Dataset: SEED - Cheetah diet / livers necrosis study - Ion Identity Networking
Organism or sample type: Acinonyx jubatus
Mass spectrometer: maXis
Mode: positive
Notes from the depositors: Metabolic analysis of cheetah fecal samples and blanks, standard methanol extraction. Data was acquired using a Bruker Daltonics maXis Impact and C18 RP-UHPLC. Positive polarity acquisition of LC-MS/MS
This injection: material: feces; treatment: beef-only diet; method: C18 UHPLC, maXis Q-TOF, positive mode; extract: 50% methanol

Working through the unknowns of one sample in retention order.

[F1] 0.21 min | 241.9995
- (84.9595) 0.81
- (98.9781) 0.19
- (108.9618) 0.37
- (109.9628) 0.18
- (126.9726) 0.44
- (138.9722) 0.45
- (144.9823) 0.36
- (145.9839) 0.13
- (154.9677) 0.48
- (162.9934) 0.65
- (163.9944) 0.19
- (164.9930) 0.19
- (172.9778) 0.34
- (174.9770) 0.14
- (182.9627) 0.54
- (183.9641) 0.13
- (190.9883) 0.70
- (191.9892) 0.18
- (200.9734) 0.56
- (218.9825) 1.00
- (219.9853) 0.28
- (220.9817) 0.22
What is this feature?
Likely inorganic or metal-containing ion. Confidence 0.80.

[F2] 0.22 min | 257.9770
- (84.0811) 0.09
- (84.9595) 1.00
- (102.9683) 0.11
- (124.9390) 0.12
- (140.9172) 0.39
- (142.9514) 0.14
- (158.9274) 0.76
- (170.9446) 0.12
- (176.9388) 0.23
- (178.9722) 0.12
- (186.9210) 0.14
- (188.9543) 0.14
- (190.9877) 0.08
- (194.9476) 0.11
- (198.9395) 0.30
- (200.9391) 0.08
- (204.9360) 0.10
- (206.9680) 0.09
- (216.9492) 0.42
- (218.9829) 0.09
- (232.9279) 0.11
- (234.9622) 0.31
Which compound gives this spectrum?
Likely inorganic or metal-containing ion. Confidence 0.80.

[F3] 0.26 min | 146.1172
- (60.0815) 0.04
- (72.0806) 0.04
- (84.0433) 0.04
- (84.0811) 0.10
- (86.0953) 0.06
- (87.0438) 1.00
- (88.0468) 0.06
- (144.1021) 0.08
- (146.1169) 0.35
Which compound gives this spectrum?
[M]+ of C7H16NO2; best candidate, uncertain: Acetylcholine, CC(=O)OCC[N+](C)(C)C. Confidence 0.57.
Assigned peaks: 60.0815: C3H10N+ (C4H6O2 lost) | 84.0433: C4H6NO+ (C3H10O lost) | 84.0811: C5H10N+ (C2H6O2 lost) | 86.0953: C5H12N+ (C2H4O2 lost) | 87.0438: C4H7O2+ (C3H9N lost) | 146.1169: C7H16NO2+ (precursor)
Candidates for C7H16NO2 [M]+, with the chance of each: Acetylcholine, CC(=O)OCC[N+](C)(C)C, p=57% | Deoxycarnitine, C[N+](C)(C)CCCC(=O)O, p=9% | none of these, p=34%

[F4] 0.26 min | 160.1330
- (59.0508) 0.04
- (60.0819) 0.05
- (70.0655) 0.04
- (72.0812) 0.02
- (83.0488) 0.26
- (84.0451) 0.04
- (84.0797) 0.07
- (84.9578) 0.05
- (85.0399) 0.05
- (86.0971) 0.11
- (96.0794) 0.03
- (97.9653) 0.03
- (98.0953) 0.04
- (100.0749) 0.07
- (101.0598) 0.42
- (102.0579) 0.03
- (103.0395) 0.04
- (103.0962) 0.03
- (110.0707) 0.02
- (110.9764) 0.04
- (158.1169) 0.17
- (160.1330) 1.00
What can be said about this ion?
Ion formula C8H18NO2+; adduct and structure open. A better scan would help confirm this. Confidence 0.98.
Assigned peaks: 70.0655: C4H8N+ (C4H10O2 lost) | 72.0812: C4H10N+ (C4H8O2 lost) | 83.0488: C5H7O+ (C3H11NO lost) | 84.0451: C4H6NO+ (C4H12O lost) | 84.0797: C5H10N+ (C3H8O2 lost) | 86.0971: C5H12N+ (C3H6O2 lost) | 98.0953: C6H12N+ (C2H6O2 lost) | 100.0749: C5H10NO+ (C3H8O lost) | 101.0598: C5H9O2+ (C3H9N lost) | 160.1330: C8H18NO2+ (precursor)

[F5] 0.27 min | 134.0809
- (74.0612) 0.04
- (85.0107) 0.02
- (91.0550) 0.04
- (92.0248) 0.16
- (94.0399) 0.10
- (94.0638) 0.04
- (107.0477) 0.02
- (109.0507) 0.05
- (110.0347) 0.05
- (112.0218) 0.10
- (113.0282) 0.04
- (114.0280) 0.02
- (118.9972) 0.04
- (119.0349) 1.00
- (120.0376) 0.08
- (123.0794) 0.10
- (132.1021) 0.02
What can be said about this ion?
No formula scored well. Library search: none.

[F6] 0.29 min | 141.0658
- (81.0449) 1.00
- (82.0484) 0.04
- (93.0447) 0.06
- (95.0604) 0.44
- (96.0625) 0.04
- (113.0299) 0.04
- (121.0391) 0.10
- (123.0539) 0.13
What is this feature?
[M+H]+ of C6H8N2O2, probably imidazole propionate, O=C(O)CCc1c[nH]cn1. Confidence 0.71.
Assigned peaks: 81.0449: C4H5N2+ (piece *Cc1c[nH]cn1) | 93.0447: C5H5N2+ (CH4O2 lost) | 95.0604: C5H7N2+ (CH2O2 lost)
Candidates for C6H8N2O2 [M+H]+, with the chance of each: imidazole propionate, O=C(O)CCc1c[nH]cn1, p=71% | none of these, p=29%

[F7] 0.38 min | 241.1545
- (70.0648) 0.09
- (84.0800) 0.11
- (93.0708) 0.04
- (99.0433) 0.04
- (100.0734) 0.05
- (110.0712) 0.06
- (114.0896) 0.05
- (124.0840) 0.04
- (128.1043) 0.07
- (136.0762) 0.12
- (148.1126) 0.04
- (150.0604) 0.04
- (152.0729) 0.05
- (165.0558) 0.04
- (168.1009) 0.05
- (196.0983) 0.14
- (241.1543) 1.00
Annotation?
Best ion formula, uncertain: C12H21N2O3+.

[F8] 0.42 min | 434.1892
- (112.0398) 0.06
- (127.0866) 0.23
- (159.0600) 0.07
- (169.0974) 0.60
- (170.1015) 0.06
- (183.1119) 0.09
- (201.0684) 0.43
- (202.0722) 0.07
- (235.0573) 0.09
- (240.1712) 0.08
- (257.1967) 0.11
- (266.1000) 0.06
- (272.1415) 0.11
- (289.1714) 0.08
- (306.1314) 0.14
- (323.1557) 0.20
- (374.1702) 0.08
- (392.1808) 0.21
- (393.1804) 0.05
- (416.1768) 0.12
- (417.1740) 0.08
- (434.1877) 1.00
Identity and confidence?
C17H32N5O4S2+; most likely C17H31N5O4S2 as [M+H]+. No structure assigned. A better scan would help confirm this. Confidence 0.79.
Assigned peaks: 112.0398: C5H6NO2+ | 127.0866: C6H11N2O+ | 169.0974: C8H13N2O2+ | 183.1119: C9H15N2O2+ | 201.0684: C8H13N2O2S+ | 257.1967: C12H25N4O2+ (C5H7NO2S2 lost) | 272.1415: C12H22N3O2S+ (C5H10N2O2S lost) | 323.1557: C12H27N4O2S2+ (C5H5NO2 lost) | 416.1768: C17H30N5O3S2+ (H2O lost) | 434.1877: C17H32N5O4S2+ (precursor)

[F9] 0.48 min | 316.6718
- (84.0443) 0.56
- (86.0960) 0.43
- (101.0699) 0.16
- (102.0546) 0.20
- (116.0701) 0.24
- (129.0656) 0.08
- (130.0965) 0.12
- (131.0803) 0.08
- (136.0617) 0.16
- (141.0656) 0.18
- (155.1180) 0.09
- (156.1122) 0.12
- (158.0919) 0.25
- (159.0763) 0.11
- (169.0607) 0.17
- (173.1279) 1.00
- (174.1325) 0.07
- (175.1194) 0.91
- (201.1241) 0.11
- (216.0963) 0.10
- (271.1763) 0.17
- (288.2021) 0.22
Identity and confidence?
Small ions: 116.0701 C5H10NO2+, 102.0546 C4H8NO2+, 86.0960 C5H12N+, 84.0443 C4H6NO+. No formula scored well. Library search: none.

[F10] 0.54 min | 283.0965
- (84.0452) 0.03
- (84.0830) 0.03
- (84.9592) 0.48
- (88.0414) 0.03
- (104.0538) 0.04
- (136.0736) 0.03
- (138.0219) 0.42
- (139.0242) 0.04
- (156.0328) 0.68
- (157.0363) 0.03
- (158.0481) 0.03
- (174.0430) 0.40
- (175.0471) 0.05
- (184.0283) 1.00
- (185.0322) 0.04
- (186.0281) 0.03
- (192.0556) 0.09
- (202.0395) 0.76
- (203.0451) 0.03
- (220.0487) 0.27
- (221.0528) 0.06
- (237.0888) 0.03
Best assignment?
Reads as calcium adduct ion (CaC11H19N2O4+). Confidence 0.78.

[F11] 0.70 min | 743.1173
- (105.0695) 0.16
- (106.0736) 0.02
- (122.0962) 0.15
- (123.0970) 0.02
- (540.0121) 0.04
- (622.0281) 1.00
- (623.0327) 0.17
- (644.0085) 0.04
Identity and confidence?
Small ions: 122.0962 C8H12N+, 105.0695 C8H9+. No formula scored well. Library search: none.

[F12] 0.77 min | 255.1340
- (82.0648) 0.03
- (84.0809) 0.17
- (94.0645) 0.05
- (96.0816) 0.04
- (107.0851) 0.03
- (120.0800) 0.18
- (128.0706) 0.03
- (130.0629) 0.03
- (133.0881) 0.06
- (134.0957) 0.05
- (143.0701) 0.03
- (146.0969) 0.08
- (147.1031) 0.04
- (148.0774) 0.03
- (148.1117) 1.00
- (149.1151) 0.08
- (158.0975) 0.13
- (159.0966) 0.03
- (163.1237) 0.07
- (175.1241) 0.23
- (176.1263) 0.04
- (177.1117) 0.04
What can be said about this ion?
C12H19N2O4+; most likely C12H18N2O4 as [M+H]+. No structure assigned. Confidence 0.90.
Assigned peaks: 84.0809: C5H10N+ (C7H9NO4 lost) | 94.0645: C6H8N+ (C6H11NO4 lost) | 96.0816: C6H10N+ (C6H9NO4 lost) | 120.0800: C8H10N+ (C4H9NO4 lost) | 134.0957: C9H12N+ (C3H7NO4 lost) | 146.0969: C10H12N+ (C2H7NO4 lost) | 148.1117: C10H14N+ (C2H5NO4 lost)
Candidates for C12H18N2O4 [M+H]+, with the chance of each: pyrraline, NC(CCCCn1c(C=O)ccc1CO)C(=O)O, p=30% | none of these, p=70%

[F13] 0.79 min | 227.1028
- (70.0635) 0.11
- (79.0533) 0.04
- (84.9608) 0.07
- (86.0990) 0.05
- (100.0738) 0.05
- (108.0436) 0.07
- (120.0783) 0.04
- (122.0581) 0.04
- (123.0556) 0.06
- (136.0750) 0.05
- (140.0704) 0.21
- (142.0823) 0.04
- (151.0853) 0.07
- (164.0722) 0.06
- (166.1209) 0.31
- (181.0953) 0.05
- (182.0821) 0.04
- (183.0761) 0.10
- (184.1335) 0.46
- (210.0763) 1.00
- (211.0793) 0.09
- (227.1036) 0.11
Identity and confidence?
[M+H]+ of C10H14N2O4; best candidate, uncertain: Porphobilinogen, NCc1[nH]cc(CCC(=O)O)c1CC(=O)O. Confidence 0.67.
Assigned peaks: 79.0533: C6H7+ (C4H8N2O4 lost) | 108.0436: C6H6NO+ (C4H9NO3 lost) | 123.0556: C6H7N2O+ (C4H8O3 lost) | 136.0750: C8H10NO+ (C2H5NO3 lost) | 140.0704: C7H10NO2+ (C3H5NO2 lost) | 183.0761: C8H11N2O3+ (C2H4O lost) | 210.0763: C10H12NO4+ (NH3 lost) | 227.1036: C10H15N2O4+ (precursor)
Candidates for C10H14N2O4 [M+H]+, with the chance of each: Porphobilinogen, NCc1[nH]cc(CCC(=O)O)c1CC(=O)O, p=67% | none of these, p=33%

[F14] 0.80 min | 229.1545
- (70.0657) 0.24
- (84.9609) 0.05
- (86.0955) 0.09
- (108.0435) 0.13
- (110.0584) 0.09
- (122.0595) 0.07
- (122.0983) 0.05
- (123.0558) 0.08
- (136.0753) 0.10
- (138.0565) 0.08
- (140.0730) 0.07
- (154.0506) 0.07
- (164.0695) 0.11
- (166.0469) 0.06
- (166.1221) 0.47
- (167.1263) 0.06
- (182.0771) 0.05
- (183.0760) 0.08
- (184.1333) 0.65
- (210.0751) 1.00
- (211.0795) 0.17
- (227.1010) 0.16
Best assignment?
Best ion formula, uncertain: C11H21N2O3+. Confidence 0.67.
Assigned peaks: 70.0657: C4H8N+ (C7H13NO3 lost) | 86.0955: C5H12N+ (C6H9NO3 lost) | 108.0435: C6H6NO+ (C5H15NO2 lost) | 122.0595: C7H8NO+ (C4H13NO2 lost) | 123.0558: C6H7N2O+ (C5H14O2 lost) | 136.0753: C8H10NO+ (C3H11NO2 lost) | 166.1221: C10H16NO+ (CH5NO2 lost) | 184.1333: C10H18NO2+ (CH3NO lost)

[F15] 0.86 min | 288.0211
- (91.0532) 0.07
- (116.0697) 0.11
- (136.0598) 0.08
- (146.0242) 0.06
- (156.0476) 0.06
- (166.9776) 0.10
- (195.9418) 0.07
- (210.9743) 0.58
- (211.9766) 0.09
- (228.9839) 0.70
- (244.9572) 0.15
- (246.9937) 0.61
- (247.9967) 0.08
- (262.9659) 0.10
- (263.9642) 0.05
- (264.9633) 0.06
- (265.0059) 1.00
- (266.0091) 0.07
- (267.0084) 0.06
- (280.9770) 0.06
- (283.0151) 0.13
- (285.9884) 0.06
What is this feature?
Likely metal adduct ion. Confidence 0.62.
